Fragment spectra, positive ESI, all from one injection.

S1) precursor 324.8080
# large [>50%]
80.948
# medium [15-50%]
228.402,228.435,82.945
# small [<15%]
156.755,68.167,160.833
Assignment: Likely inorganic or metal-containing ion. This scan alone may not settle the call. RT = 8.4 min Energy setting: 50.

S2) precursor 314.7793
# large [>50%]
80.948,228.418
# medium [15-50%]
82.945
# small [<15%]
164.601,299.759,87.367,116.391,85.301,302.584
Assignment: Likely inorganic or metal-containing ion. This scan alone may not settle the call. RT = 8.4 min Energy setting: 50.

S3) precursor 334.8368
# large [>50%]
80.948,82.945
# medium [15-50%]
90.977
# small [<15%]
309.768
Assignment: Likely inorganic or metal-containing ion. This scan alone may not settle the call. RT = 8.4 min Energy setting: 50.

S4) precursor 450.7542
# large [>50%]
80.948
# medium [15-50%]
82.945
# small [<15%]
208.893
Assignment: Likely inorganic or metal-containing ion. RT = 8.4 min Energy setting: 50.

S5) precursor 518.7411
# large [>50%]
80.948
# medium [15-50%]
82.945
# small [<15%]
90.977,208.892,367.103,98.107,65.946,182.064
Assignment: Likely inorganic or metal-containing ion. RT = 8.4 min Energy setting: 50.

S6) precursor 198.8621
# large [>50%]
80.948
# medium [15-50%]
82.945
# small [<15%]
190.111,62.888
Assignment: Likely inorganic or metal-containing ion. This scan alone may not settle the call. RT = 8.4 min Energy setting: 50.

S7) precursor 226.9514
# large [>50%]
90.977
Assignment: Reads as salt cluster ion (C3H3O6Na4+). RT = 8.4 min Energy setting: 50.

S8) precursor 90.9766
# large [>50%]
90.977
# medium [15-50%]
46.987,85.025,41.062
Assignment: Likely inorganic or metal-containing ion. This scan alone may not settle the call. RT = 8.4 min Energy setting: 50.

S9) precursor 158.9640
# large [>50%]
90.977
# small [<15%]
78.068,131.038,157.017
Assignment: Likely inorganic or metal-containing ion. RT = 8.4 min Energy setting: 50.

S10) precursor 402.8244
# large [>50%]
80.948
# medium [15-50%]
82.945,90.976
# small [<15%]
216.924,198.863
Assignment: Likely inorganic or metal-containing ion. RT = 8.4 min Energy setting: 50.

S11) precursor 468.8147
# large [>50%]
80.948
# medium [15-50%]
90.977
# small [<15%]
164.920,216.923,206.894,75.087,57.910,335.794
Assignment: Likely inorganic or metal-containing ion. RT = 8.4 min Energy setting: 50.

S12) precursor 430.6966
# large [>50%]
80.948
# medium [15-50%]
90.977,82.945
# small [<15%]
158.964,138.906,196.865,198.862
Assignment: Likely inorganic or metal-containing ion. RT = 8.4 min Energy setting: 50.

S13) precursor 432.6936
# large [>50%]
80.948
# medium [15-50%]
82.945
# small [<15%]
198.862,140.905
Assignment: Likely inorganic or metal-containing ion. This scan alone may not settle the call. RT = 8.4 min Energy setting: 50.

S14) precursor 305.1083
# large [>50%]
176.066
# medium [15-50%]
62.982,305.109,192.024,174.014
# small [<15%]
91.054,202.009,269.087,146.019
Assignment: Neutral losses: C5H7NO3 to 176.066. By mass alone: 91.054 C7H7+. RT = 8.4 min Energy setting: 50.

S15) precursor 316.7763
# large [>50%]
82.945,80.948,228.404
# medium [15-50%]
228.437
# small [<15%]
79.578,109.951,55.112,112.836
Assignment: Likely inorganic or metal-containing ion. This scan alone may not settle the call. RT = 8.4 min Energy setting: 50.

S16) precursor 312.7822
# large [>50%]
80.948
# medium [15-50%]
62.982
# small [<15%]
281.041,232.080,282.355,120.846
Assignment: Reads as salt cluster ion (Cl5Na6+). RT = 8.4 min Energy setting: 50.

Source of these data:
Organism or sample type: Escherichia coli
Mass spectrometer: Thermo Orbitrap Exploris 240
This injection: dose: 4x MIC; time: 2 h; material: culture supernatant; strain: clinical isolate
Dataset: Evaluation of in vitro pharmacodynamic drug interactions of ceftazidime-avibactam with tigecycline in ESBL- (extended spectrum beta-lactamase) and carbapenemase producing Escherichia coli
